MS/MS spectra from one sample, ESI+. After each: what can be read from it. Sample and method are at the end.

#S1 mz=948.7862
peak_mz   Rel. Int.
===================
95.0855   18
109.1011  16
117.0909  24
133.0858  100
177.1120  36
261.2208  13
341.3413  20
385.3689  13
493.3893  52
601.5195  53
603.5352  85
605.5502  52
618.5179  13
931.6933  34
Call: By mass alone: 109.1011 C8H13+, 95.0855 C7H11+. The spectrum may be mixed. Eluted at 11.4 min. Energy setting: 35.

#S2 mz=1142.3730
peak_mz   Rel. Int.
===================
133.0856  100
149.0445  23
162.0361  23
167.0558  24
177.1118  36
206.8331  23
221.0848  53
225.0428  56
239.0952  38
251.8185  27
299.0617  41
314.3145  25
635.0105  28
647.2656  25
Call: Likely siloxane background ion. This scan alone may not settle the call. Estimated probability 0.93. Eluted at 11.4 min. Energy setting: 35.

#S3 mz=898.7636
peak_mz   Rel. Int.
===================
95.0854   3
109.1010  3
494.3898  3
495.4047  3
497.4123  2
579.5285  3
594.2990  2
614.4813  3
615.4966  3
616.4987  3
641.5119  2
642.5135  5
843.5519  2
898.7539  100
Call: By mass alone: 109.1010 C8H13+, 95.0854 C7H11+. Eluted at 11.3 min. Energy setting: 35.

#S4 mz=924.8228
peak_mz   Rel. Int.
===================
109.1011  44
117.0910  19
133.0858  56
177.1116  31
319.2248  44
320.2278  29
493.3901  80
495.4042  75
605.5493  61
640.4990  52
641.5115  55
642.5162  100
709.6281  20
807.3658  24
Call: By mass alone: 117.0910 C6H13O2+, 109.1011 C8H13+. Eluted at 11.4 min. Energy setting: 35.

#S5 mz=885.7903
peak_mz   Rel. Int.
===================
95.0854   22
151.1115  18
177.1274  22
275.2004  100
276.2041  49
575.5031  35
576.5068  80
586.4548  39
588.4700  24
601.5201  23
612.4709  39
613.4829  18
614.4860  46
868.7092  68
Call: Ion formula probably C57H105O6+. This scan alone may not settle the call. The spectrum may be mixed. Eluted at 11.3 min. Energy setting: 35.

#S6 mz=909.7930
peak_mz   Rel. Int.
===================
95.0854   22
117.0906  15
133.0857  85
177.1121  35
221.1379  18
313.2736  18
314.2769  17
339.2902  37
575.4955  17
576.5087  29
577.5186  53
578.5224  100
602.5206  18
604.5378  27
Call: Ion formula probably C59H105O6+. This scan alone may not settle the call. Estimated probability 0.72. The spectrum may be mixed. Eluted at 11.4 min. Energy setting: 35.
Fragment ions: 577.5186 C37H69O4+ | 576.5087 C37H68O4+• | 339.2902 C21H39O3+ | 313.2736 C19H37O3+ | 117.0906 C6H13O2+ | 95.0854 C7H11+

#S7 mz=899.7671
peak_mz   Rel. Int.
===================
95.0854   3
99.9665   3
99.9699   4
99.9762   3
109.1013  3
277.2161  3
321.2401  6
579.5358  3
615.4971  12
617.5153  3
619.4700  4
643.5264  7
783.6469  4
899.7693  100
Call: Ion formula probably C57H103O7+. Another ion of the same compound would help confirm this. Estimated probability 0.79. Eluted at 11.3 min. Energy setting: 35.
Fragment ions: 899.7693 C57H103O7+ precursor | 783.6469 C50H87O6+ | 643.5264 C41H71O5+ | 617.5153 C39H69O5+ | 615.4971 C39H67O5+ | 579.5358 C37H71O4+ | 277.2161 C18H29O2+ | 109.1013 C8H13+ | 95.0854 C7H11+

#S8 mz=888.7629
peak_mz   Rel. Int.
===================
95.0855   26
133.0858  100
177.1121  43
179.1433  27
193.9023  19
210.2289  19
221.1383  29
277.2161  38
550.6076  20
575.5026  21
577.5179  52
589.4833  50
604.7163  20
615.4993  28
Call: Ion formula probably C55H102NO7+. Eluted at 11.3 min. Energy setting: 35.
Fragment ions: 615.4993 C39H67O5+ | 589.4833 C37H65O5+ | 577.5179 C37H69O4+ | 575.5026 C37H67O4+ | 277.2161 C18H29O2+ | 179.1433 C12H19O+ | 95.0855 C7H11+

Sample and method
Organism: Homo sapiens
Mass spectrometer: Obitrap ID-X Tribrid
This injection: time: 2-10 days (fresh, pre-placement); decomposition stage: Fresh; method: reversed-phase C18, positive ESI, lipidomics; material: tibial bone; clinical group: deceased body donor
Title: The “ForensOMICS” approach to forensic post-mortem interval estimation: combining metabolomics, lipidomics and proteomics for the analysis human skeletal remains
